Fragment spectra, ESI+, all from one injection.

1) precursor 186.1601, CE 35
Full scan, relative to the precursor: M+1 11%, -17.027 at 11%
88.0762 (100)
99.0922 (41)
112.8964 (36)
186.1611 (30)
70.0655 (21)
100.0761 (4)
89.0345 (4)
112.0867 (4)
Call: Likely formula C9H19N3O ([M+H]+, ion C9H20N3O+). (p = 0.80). Elutes at 5.3 min.
Fragment ions: 70.0655 C4H8N+; 88.0762 C4H10NO+; 99.0922 C5H11N2+; 100.0761 C5H10NO+; 186.1611 C9H20N3O+ precursor

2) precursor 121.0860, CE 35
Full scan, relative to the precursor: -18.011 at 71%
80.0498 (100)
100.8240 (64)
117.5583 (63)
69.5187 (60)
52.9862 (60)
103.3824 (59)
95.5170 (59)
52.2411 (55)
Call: Composition C5H13O3+; not identified further. A better scan would help confirm this. Much of the strong signal is not assigned to this ion. Elutes at 5.3 min.

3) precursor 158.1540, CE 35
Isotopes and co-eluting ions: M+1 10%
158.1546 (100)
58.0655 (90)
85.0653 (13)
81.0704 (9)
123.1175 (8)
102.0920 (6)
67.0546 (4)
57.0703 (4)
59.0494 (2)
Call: Likely 2,2,6,6-Tetramethyl-4-piperidinol, CC1(C)CC(O)CC(C)(C)N1 (C9H19NO, [M+H]+). (p = 0.76). Elutes at 5.3 min.
Fragment ions: 57.0703 C4H9+; 58.0655 C3H8N+; 67.0546 C5H7+; 81.0704 C6H9+; 85.0653 C5H9O+; 102.0920 C5H12NO+; 123.1175 C9H15+; 158.1546 C9H20NO+ precursor
Chance of each structure for C9H19NO [M+H]+: 2,2,6,6-Tetramethyl-4-piperidinol, CC1(C)CC(O)CC(C)(C)N1 0.76; something else 0.24

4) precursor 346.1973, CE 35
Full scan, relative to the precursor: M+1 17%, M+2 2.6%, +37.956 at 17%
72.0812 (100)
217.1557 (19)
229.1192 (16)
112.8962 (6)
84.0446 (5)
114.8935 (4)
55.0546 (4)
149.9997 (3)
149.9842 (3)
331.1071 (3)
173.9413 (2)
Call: Tentatively Val-Glu-Val, CC(C)C(N)C(=O)NC(CCC(=O)O)C(=O)NC(C(=O)O)C(C)C or a related isomer (C15H27N3O6, [M+H]+). (p = 0.50). Elutes at 5.3 min.
Fragment ions: 72.0812 C4H10N+; 84.0446 C4H6NO+; 217.1557 C10H21N2O3+; 229.1192 C10H17N2O4+

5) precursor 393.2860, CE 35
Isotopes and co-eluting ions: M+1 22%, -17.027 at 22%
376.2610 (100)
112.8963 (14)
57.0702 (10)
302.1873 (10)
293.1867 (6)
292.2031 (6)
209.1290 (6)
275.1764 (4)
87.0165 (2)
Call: Tentatively CC(C)(C)C(=O)Nc1cc(NC(=O)C(C)(C)C)cc(NC(=O)C(C)(C)C)c1 or a related isomer (C21H33N3O3, [M+NH4]+). (p = 0.51). Elutes at 5.3 min.
Fragment ions: 57.0702 C4H9+; 209.1290 C11H17N2O2+; 292.2031 C16H26N3O2+; 293.1867 C16H25N2O3+; 376.2610 C21H34N3O3+
Chance of each structure for C21H33N3O3 [M+NH4]+: CC(C)(C)C(=O)Nc1cc(NC(=O)C(C)(C)C)cc(NC(=O)C(C)(C)C)c1 0.36; something else 0.64

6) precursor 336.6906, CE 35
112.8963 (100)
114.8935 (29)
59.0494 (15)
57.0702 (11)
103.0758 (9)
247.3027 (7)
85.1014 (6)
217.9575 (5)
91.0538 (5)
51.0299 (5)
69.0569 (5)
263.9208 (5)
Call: Likely inorganic or metal-containing ion. (p = 0.80). Elutes at 5.3 min.

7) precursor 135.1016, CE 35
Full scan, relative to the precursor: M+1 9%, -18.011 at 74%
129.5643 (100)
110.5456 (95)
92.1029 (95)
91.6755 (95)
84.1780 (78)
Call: Composition C6H15O3+; not identified further. A better scan would help confirm this. Much of the strong signal is not assigned to this ion. Elutes at 5.3 min.

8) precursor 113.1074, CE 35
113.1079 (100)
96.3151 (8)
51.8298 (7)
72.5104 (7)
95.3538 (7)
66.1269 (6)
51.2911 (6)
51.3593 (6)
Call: Ion formula probably C6H13N2+. This ion alone may not settle the call. The spectrum may be mixed. Elutes at 5.3 min.

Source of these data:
Organism or sample type: Vibrio cholerae
Instrument: Thermo Fusion Orbitrap
Run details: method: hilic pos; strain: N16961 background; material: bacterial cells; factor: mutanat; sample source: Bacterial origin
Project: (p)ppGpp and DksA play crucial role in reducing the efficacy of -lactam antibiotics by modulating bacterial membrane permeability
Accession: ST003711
